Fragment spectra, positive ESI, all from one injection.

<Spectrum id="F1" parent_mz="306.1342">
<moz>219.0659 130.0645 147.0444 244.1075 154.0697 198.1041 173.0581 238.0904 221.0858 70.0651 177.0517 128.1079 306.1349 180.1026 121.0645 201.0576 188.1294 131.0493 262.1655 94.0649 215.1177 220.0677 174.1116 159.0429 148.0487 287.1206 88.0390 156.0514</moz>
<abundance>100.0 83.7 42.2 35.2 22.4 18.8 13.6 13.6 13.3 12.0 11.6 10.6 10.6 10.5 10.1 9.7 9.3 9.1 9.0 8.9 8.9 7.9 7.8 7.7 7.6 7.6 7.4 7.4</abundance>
<ion>"C12H11O4+ (C4H9NO lost)" "C9H8N+" "C9H7O2+" "" "C4H12NO5+" "" "C11H9O2+" "" "" "C4H8N+" "" "C7H14NO+" "C16H20NO5+ precursor" "C10H14NO2+" "C8H9O+" "" "" "C9H7O+" "" "C6H8N+" "" "" "C8H16NO3+" "C10H7O2+" "" "" "C3H6NO2+" ""</ion>
</Spectrum>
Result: Ion formula C16H20NO5+; adduct and structure open. This scan alone may not settle the call. Retention time: 61 s.

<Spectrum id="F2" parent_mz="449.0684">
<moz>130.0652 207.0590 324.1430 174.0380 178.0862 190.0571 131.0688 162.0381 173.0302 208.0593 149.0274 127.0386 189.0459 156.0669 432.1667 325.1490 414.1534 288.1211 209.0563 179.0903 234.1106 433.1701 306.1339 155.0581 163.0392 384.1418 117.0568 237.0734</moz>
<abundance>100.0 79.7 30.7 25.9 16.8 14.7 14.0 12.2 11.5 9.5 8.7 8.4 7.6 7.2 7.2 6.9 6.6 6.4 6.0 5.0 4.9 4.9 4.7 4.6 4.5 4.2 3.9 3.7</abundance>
<ion>"C9H8N+" "" "" "" "C10H12NO2+" "" "" "" "C3H9O8+" "C10H10NO4+" "C5H9O3S+" "C6H7O3+" "" "C7H10NO3+" "" "" "" "" "" "" "C13H16NO3+" "" "" "" "" "" "" ""</ion>
</Spectrum>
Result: Likely Indolylmethyl glucosinolate, O=S(=O)(O)ON=C(Cc1c[nH]c2ccccc12)SC1OC(CO)C(O)C(O)C1O or a close isomer (C16H20N2O9S2, [M+H]+). Retention time: 61 s.
Possible structures for C16H20N2O9S2 [M+H]+ (probability): Indolylmethyl glucosinolate, O=S(=O)(O)ON=C(Cc1c[nH]c2ccccc12)SC1OC(CO)C(O)C(O)C1O, p=35%; O=S(=O)(O)ON=C(Cc1cc2ccccc2[nH]1)SC1OC(CO)C(O)C(O)C1O, p=5%; not listed, p=60%

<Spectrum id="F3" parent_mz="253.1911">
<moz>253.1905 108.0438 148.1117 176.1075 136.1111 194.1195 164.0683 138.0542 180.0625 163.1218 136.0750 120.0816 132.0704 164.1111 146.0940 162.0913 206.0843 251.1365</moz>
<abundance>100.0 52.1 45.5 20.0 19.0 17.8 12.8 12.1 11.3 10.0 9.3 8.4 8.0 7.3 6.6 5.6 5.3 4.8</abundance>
<ion>"C14H25N2O2+ precursor" "C6H6NO+" "C10H14N+" "C11H14NO+ (C3H11NO lost)" "C9H14N+" "" "" "C7H8NO2+" "" "C10H15N2+ (C4H10O2 lost)" "C8H10NO+" "C8H10N+" "" "" "" "" "" ""</ion>
</Spectrum>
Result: Best ion formula, uncertain: C14H25N2O2+. This scan alone may not settle the call. Retention time: 70 s.

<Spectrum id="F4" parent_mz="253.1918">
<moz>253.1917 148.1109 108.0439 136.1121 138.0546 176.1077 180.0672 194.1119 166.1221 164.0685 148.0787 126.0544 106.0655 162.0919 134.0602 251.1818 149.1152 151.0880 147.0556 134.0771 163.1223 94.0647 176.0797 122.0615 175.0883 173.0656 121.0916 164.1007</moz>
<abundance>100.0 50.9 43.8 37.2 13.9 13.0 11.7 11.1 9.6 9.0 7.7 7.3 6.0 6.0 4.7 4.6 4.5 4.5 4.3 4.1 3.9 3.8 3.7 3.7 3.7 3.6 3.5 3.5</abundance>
<ion>"C14H25N2O2+ precursor" "C10H14N+" "C6H6NO+" "C9H14N+" "C7H8NO2+" "C11H14NO+ (C3H11NO lost)" "" "" "C10H16NO+ (C4H9NO lost)" "" "" "C6H8NO2+" "C7H8N+" "" "C8H8NO+" "" "" "C8H11N2O+" "" "" "C10H15N2+ (C4H10O2 lost)" "C6H8N+" "" "C7H8NO+" "" "" "" ""</ion>
</Spectrum>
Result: Best ion formula, uncertain: C14H25N2O2+. This scan alone may not settle the call. Retention time: 71 s.

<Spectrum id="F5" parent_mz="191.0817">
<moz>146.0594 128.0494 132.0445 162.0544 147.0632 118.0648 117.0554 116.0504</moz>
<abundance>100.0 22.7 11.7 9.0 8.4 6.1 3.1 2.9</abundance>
<ion>"C9H8NO+ (CH3NO lost)" "C9H6N+ (CH5NO2 lost)" "C8H6NO+ (C2H5NO lost)" "C9H8NO2+ (CH3N lost)" "" "C8H8N+ (C2H3NO2 lost)" "" ""</ion>
</Spectrum>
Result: Likely formula C10H10N2O2 ([M+H]+, ion C10H11N2O2+). Retention time: 76 s.

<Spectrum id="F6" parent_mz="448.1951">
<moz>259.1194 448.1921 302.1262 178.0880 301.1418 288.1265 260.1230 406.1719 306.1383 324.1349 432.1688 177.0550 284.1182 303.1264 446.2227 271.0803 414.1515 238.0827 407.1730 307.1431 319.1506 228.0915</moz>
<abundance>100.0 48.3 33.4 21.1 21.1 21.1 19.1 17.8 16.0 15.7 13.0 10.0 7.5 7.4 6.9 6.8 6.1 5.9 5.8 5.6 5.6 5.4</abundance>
<ion>"" "C19H26N7O6+ precursor" "C14H16N5O3+" "" "" "" "" "C18H24N5O6+ (CH2N2 lost)" "C10H20N5O6+" "" "" "C10H9O3+" "" "" "" "" "C18H20N7O5+ (CH6O lost)" "" "" "" "C14H19N6O3+" ""</ion>
</Spectrum>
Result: [M+H]+ of C19H25N7O6; best candidate, uncertain: NC1=NC2NCC(CNc3ccc(C(=O)NC(CCC(=O)O)C(=O)O)cc3)NC2C(=O)N1. Class: Carboxylic acids and derivatives. Retention time: 119 s.
Possible structures for C19H25N7O6 [M+H]+ (probability): NC1=NC2NCC(CNc3ccc(C(=O)NC(CCC(=O)O)C(=O)O)cc3)NC2C(=O)N1, p=56%; not listed, p=44%

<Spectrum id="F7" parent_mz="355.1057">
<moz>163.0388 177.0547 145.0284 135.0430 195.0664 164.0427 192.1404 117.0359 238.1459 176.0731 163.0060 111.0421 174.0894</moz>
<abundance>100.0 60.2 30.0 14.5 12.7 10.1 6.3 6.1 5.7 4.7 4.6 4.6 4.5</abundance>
<ion>"C9H7O3+" "C10H9O3+" "C9H5O2+" "C8H7O2+" "C10H11O4+" "" "" "" "" "" "" "C6H7O2+" ""</ion>
</Spectrum>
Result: Likely Chlorogenic Acid, O=C(C=Cc1ccc(O)c(O)c1)OC1CC(O)(C(=O)O)CC(O)C1O or a close isomer (C16H18O9, [M+H]+). Retention time: 126 s.
Possible structures for C16H18O9 [M+H]+ (probability): Chlorogenic Acid, O=C(C=Cc1ccc(O)c(O)c1)OC1CC(O)(C(=O)O)CC(O)C1O, p=38%; Cryptochlorogenic acid, O=C(C=Cc1ccc(O)c(O)c1)OC1C(O)CC(O)(C(=O)O)CC1O, p=3%; 1-Caffeoylquinic acid, O=C(C=Cc1ccc(O)c(O)c1)OC1(C(=O)O)CC(O)C(O)C(O)C1, p=3%; not listed, p=56%

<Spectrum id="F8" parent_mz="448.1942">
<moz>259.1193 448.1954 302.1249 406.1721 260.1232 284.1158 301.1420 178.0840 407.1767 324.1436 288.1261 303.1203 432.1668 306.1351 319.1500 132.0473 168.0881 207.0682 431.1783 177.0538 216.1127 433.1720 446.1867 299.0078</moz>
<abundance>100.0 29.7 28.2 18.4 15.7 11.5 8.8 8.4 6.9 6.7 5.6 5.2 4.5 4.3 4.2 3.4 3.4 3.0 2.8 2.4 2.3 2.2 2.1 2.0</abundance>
<ion>"" "C19H26N7O6+ precursor" "C14H16N5O3+" "C18H24N5O6+ (CH2N2 lost)" "" "C14H14N5O2+" "" "" "" "" "" "" "" "" "C14H19N6O3+" "" "" "" "" "" "" "" "" ""</ion>
</Spectrum>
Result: [M+H]+ of C19H25N7O6; best candidate, uncertain: NC1=NC2NCC(CNc3ccc(C(=O)NC(CCC(=O)O)C(=O)O)cc3)NC2C(=O)N1. Class: Carboxylic acids and derivatives. Retention time: 126 s.
Possible structures for C19H25N7O6 [M+H]+ (probability): NC1=NC2NCC(CNc3ccc(C(=O)NC(CCC(=O)O)C(=O)O)cc3)NC2C(=O)N1, p=56%; not listed, p=44%

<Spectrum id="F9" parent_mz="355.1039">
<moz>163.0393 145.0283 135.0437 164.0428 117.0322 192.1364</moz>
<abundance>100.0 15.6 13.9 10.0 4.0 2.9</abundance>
<ion>"C9H7O3+ caffeoyl acylium" "C9H5O2+" "C8H7O2+ from *C=Cc1ccc(O)c(O)c1" "" "C8H5O+" ""</ion>
</Spectrum>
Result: Likely Chlorogenic Acid, O=C(C=Cc1ccc(O)c(O)c1)OC1CC(O)(C(=O)O)CC(O)C1O (C16H18O9, [M+H]+). Class: Cinnamic acids and derivatives. Retention time: 130 s.
Possible structures for C16H18O9 [M+H]+ (probability): Chlorogenic Acid, O=C(C=Cc1ccc(O)c(O)c1)OC1CC(O)(C(=O)O)CC(O)C1O, p=87%; Cryptochlorogenic acid, O=C(C=Cc1ccc(O)c(O)c1)OC1C(O)CC(O)(C(=O)O)CC1O, p=4%; not listed, p=9%

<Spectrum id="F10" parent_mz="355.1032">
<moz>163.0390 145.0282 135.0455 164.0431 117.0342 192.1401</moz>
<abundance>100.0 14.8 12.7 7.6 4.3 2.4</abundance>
<ion>"C9H7O3+ caffeoyl acylium" "C9H5O2+" "C8H7O2+ from *C=Cc1ccc(O)c(O)c1" "" "C8H5O+" ""</ion>
</Spectrum>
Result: Likely Chlorogenic Acid, O=C(C=Cc1ccc(O)c(O)c1)OC1CC(O)(C(=O)O)CC(O)C1O (C16H18O9, [M+H]+). Class: Cinnamic acids and derivatives. Retention time: 132 s.
Possible structures for C16H18O9 [M+H]+ (probability): Chlorogenic Acid, O=C(C=Cc1ccc(O)c(O)c1)OC1CC(O)(C(=O)O)CC(O)C1O, p=87%; Cryptochlorogenic acid, O=C(C=Cc1ccc(O)c(O)c1)OC1C(O)CC(O)(C(=O)O)CC1O, p=4%; not listed, p=9%

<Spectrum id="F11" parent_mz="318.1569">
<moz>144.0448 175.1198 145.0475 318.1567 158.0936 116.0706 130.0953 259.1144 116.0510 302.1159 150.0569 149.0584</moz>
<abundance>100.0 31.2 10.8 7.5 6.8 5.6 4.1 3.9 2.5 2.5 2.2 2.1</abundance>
<ion>"C9H6NO+" "" "" "C15H20N5O3+ precursor" "" "C5H10NO2+" "C5H12N3O+" "" "" "" "" ""</ion>
</Spectrum>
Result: [M+H]+ of C15H19N5O3; best candidate, uncertain: N-(1H-indolyl-3-carbonyl)-arginine (2), N=C(N)NCCCC(NC(=O)c1c[nH]c2ccccc12)C(=O)O. Class: Carboxylic acids and derivatives. Retention time: 133 s.
Possible structures for C15H19N5O3 [M+H]+ (probability): N-(1H-indolyl-3-carbonyl)-arginine (2), N=C(N)NCCCC(NC(=O)c1c[nH]c2ccccc12)C(=O)O, p=54%; not listed, p=46%

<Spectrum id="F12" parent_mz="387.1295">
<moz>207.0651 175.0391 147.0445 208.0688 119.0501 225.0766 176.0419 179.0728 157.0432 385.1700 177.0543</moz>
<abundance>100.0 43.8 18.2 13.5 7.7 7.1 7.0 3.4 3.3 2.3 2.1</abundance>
<ion>"C11H11O4+" "C10H7O3+" "C9H7O2+" "" "C8H7O+" "C11H13O5+" "" "" "" "" ""</ion>
</Spectrum>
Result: Likely Sinapoylhexoside, COc1cc(C=CC(=O)OC2OC(CO)C(O)C(O)C2O)cc(OC)c1O or a close isomer (C17H22O10, [M+H]+). Class: Cinnamic acids and derivatives. Retention time: 177 s.
Possible structures for C17H22O10 [M+H]+ (probability): COc1cc(C=CC(=O)OCC2OC(O)C(O)C(O)C2O)cc(OC)c1O, p=11%; Sinapoylhexoside, COc1cc(C=CC(=O)OC2OC(CO)C(O)C(O)C2O)cc(OC)c1O, p=10%; not listed, p=79%

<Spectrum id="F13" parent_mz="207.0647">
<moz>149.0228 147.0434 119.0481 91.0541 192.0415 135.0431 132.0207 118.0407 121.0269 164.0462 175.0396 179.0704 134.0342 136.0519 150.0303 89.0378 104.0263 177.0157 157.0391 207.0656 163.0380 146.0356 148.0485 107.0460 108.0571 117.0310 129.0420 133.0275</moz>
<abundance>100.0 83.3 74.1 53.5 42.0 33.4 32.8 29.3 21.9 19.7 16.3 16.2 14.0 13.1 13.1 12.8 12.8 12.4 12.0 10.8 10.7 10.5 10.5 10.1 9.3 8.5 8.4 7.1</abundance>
<ion>"C8H5O3+ (C3H6O lost)" "C9H7O2+ (C2H4O2 lost)" "C8H7O+ (C3H4O3 lost)" "C7H7+" "" "C8H7O2+ (C3H4O2 lost)" "" "" "C7H5O2+ (C4H6O2 lost)" "" "C10H7O3+ (CH4O lost)" "C10H11O3+ (CO lost)" "" "" "" "C7H5+" "" "C9H5O4+ (C2H6 lost)" "" "C11H11O4+ precursor" "C9H7O3+ (C2H4O lost)" "" "" "" "" "" "" "C8H5O2+ (C3H6O2 lost)"</ion>
</Spectrum>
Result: [M+H-H2O]+ of C11H12O5; best candidate, uncertain: Sinapic acid, COc1cc(C=CC(=O)O)cc(OC)c1O. Class: Cinnamic acids and derivatives. Retention time: 187 s.
Possible structures for C11H12O5 [M+H-H2O]+ (probability): Sinapic acid, COc1cc(C=CC(=O)O)cc(OC)c1O, p=56%; not listed, p=44%

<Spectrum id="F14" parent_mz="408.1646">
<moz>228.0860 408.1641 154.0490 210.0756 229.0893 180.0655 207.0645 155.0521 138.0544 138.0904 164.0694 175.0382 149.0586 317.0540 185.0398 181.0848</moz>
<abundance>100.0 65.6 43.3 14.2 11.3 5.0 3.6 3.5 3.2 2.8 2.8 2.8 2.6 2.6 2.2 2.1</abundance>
<ion>"C10H14NO5+" "C20H26NO8+ precursor" "C7H8NO3+" "C10H12NO4+" "" "C9H10NO3+" "" "" "" "" "" "" "" "" "" ""</ion>
</Spectrum>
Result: Best ion formula, uncertain: C20H26NO8+. This ion alone may not settle the call. Retention time: 187 s.

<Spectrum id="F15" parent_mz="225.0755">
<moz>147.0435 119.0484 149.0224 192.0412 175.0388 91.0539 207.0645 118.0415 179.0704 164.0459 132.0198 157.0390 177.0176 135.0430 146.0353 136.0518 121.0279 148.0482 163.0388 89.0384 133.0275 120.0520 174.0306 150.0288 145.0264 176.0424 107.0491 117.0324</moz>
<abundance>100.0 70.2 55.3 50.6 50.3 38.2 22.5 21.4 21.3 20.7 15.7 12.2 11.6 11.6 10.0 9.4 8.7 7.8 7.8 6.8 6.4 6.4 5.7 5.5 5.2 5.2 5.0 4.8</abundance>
<ion>"C9H7O2+ (C2H6O3 lost)" "C8H7O+" "C8H5O3+ (C3H8O2 lost)" "" "C10H7O3+ (CH6O2 lost)" "C7H7+" "C11H11O4+ (H2O lost)" "" "C10H11O3+ (CH2O2 lost)" "" "" "" "C9H5O4+ (C2H8O lost)" "C8H7O2+ (C3H6O3 lost)" "" "" "C7H5O2+" "" "C9H7O3+ (C2H6O2 lost)" "C7H5+" "C8H5O2+ (C3H8O3 lost)" "" "" "" "C9H5O2+ (C2H8O3 lost)" "" "C7H7O+" "C8H5O+"</ion>
</Spectrum>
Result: [M+H]+ of C11H12O5; best candidate, uncertain: Sinapic acid, COc1cc(C=CC(=O)O)cc(OC)c1O. Retention time: 187 s.
Possible structures for C11H12O5 [M+H]+ (probability): Sinapic acid, COc1cc(C=CC(=O)O)cc(OC)c1O, p=56%; 3-(3-hydroxy-4,5-dimethoxyphenyl)prop-2-enoic acid, COc1cc(C=CC(=O)O)cc(O)c1OC, p=8%; not listed, p=36%

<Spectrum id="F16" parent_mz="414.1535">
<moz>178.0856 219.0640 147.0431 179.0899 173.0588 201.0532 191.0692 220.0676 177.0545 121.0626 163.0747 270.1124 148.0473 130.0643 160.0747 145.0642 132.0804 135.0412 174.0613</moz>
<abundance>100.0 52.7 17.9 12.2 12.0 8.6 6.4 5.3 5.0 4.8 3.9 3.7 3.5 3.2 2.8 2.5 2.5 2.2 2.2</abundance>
<ion>"C10H12NO2+" "C12H11O4+" "C9H7O2+" "" "C11H9O2+" "C12H9O3+" "C11H11O3+" "" "C10H9O3+" "" "" "" "" "" "" "" "" "" ""</ion>
</Spectrum>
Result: Best ion formula, uncertain: C22H24NO7+. Retention time: 195 s.

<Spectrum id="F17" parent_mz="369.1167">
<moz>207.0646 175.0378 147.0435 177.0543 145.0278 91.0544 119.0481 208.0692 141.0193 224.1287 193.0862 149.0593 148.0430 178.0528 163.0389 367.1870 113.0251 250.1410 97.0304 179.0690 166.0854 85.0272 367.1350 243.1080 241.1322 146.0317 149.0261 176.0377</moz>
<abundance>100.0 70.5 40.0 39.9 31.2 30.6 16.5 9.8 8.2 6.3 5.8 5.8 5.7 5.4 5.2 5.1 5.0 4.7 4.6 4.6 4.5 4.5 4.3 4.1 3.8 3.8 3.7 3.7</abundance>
<ion>"C11H11O4+" "C10H7O3+" "C9H7O2+" "C10H9O3+" "C9H5O2+" "C7H7+" "C8H7O+" "" "C6H5O4+" "" "C11H13O3+" "C9H9O2+" "" "" "C9H7O3+" "" "" "" "" "C10H11O3+" "" "C4H5O2+" "" "" "" "" "" ""</ion>
</Spectrum>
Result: [M+H-H2O]+ of C17H22O10; a weak lead is Sinapoylhexoside, COc1cc(C=CC(=O)OC2OC(CO)C(O)C(O)C2O)cc(OC)c1O or something close to it. Retention time: 202 s.
Possible structures for C17H22O10 [M+H-H2O]+ (probability): COc1cc(C=CC(=O)OCC(O)C(O)C(O)C(O)C=O)cc(OC)c1O, p=6%; Sinapoylhexoside, COc1cc(C=CC(=O)OC2OC(CO)C(O)C(O)C2O)cc(OC)c1O, p=4%; not listed, p=90%

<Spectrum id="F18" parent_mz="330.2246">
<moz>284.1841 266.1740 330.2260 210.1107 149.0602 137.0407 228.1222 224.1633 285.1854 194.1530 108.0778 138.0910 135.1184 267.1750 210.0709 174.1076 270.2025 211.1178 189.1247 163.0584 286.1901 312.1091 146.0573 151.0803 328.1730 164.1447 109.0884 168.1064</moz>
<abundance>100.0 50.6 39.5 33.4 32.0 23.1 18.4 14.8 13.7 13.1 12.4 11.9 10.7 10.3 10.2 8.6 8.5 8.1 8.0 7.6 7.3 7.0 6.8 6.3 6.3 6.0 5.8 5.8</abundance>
<ion>"C15H26NO4+ (C2H6O lost)" "C15H24NO3+ (C2H8O2 lost)" "C17H32NO5+ precursor" "" "C9H9O2+" "" "C11H18NO4+" "C13H22NO2+" "" "C12H20NO+" "" "C8H12NO+" "" "" "" "" "C15H28NO3+ (C2H4O2 lost)" "" "" "C6H11O5+" "" "" "" "" "" "C11H18N+" "" ""</ion>
</Spectrum>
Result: Best ion formula, uncertain: C17H32NO5+. Retention time: 209 s.

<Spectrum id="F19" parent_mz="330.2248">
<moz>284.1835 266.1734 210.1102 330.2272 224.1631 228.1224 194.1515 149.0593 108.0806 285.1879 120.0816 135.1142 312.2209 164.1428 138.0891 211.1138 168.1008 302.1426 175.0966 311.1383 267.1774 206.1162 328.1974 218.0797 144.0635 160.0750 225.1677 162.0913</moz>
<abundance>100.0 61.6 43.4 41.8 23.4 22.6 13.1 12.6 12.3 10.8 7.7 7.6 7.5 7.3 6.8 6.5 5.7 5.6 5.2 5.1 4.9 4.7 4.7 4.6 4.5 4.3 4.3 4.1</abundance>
<ion>"C15H26NO4+ (C2H6O lost)" "C15H24NO3+ (C2H8O2 lost)" "" "C17H32NO5+ precursor" "C13H22NO2+" "C11H18NO4+" "C12H20NO+" "C9H9O2+" "C7H10N+" "" "C8H10N+" "" "" "C11H18N+" "" "" "C9H14NO2+" "" "C8H15O4+" "" "" "" "" "" "C6H10NO3+" "C10H10NO+" "" "C10H12NO+"</ion>
</Spectrum>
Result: Best ion formula, uncertain: C17H32NO5+. Retention time: 210 s.

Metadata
Source given for the study: food metagenome
Acquired on: maXis
Study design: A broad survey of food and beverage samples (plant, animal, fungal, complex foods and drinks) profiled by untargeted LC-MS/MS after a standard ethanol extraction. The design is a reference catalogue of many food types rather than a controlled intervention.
Material: Brussels_sprouts_cooked_from_fresh_fat_added_in_cooking
Extract: ethanol-water (19:1)
Food category: food_source_plant
Method: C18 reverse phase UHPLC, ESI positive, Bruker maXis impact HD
Setting: solid material, frozen
Project: GFOP - Food - Beverage - Data set 1
Tags: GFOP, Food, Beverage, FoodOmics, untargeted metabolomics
